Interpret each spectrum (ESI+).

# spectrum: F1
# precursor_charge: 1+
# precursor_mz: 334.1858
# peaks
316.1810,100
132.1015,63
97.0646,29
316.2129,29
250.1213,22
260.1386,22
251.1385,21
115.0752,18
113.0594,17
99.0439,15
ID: Tentative composition C15H28NO7+. This spectrum alone may not be enough to confirm it. Eluted at 5.5 min.

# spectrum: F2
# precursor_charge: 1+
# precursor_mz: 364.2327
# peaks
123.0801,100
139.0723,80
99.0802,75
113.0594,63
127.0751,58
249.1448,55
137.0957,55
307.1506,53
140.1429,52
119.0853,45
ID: Fragments with one fitting formula: 140.1429 C9H18N+, 119.0853 C9H11+. Eluted at 5.3 min.

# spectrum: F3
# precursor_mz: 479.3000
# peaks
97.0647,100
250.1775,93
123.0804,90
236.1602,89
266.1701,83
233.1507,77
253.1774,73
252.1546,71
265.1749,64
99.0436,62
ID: Tentative composition C27H43O7+. (p = 0.57). Eluted at 5.6 min.
Annotated peaks: 97.0647 = C6H9O+ | 99.0436 = C5H7O2+ | 123.0804 = C8H11O+

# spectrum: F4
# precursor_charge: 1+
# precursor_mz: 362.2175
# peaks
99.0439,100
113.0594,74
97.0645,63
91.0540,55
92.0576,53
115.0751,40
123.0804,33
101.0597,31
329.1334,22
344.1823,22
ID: Fragments with one fitting formula: 91.0540 C7H7+. Commonly read as 91.0540 (benzyl or tropylium), though other structures fit. Formula candidates: C17H32NO7+ (score 0.47, explains 86%). Eluted at 5.9 min.

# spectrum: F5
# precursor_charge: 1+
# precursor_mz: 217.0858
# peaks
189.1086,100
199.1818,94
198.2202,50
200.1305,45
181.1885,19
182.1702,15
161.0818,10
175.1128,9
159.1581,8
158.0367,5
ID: Ion formula C13H13O3+; adduct and structure open. This scan alone may not settle the call. Some main peaks are unassigned, so the spectrum may be mixed. Eluted at 5.9 min.

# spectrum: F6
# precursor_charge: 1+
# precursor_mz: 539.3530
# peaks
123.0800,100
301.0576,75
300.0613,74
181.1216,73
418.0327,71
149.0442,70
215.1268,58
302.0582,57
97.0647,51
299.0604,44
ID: No confident match or formula. Eluted at 5.1 min.

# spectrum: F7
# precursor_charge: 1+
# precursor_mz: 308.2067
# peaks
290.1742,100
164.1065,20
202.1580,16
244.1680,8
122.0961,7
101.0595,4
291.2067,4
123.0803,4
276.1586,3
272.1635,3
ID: Unassigned. Eluted at 5.8 min.

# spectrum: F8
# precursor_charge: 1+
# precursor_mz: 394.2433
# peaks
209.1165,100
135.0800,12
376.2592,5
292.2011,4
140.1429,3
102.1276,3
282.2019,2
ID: Formula candidates: C18H36NO8+ (score 0.59, explains 75%). The first would be C18H32O8 as [M+NH4]+. Under C18H36NO8+: assigned ions: 209.1165 C12H17O3+, 135.0800 C9H11O+. Eluted at 5.4 min.

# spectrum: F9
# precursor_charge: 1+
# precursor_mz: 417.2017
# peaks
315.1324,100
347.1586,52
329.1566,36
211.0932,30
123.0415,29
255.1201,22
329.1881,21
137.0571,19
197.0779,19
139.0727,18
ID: Tentative composition C22H29N2O6+. Another ion of the same compound would help confirm this. Eluted at 5.7 min.

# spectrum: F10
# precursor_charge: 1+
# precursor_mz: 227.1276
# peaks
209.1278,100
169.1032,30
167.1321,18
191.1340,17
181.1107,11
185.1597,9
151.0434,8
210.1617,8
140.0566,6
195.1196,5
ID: Ion formula C12H19O4+; adduct and structure open. This scan alone may not settle the call. Some main peaks are unassigned, so the spectrum may be mixed. Eluted at 5.2 min.

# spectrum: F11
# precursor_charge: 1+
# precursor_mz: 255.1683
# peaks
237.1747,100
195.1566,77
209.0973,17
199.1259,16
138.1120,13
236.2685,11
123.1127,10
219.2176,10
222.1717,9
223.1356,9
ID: Tentative composition C13H23N2O3+. This scan alone may not settle the call. Some main peaks are unassigned, so the spectrum may be mixed. Eluted at 5.3 min.

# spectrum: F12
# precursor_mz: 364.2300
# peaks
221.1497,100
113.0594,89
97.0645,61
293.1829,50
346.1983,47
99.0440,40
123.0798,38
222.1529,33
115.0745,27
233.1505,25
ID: Unknown. Eluted at 5.3 min.

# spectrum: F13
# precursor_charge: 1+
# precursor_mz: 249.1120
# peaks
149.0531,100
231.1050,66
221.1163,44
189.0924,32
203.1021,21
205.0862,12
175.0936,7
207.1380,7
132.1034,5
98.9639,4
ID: Tentative composition C14H17O4+. Eluted at 5.9 min.

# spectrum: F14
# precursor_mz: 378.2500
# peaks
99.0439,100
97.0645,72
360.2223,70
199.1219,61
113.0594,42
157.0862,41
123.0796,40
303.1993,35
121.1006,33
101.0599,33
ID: Fragments with one fitting formula: 157.0862 C8H13O3+, 121.1006 C9H13+. Eluted at 5.7 min.

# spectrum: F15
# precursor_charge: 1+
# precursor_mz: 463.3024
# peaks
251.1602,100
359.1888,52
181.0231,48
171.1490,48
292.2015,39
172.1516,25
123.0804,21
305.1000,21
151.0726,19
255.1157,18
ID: Not annotated. Eluted at 5.6 min.

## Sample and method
Sample origin: Homo sapiens
MS platform: LTQ Orbitrap Velos
Material: primary lung fibroblasts
Time: 12 h
Method: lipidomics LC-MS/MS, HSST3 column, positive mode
Treatment: icMERS-CoV infection
Data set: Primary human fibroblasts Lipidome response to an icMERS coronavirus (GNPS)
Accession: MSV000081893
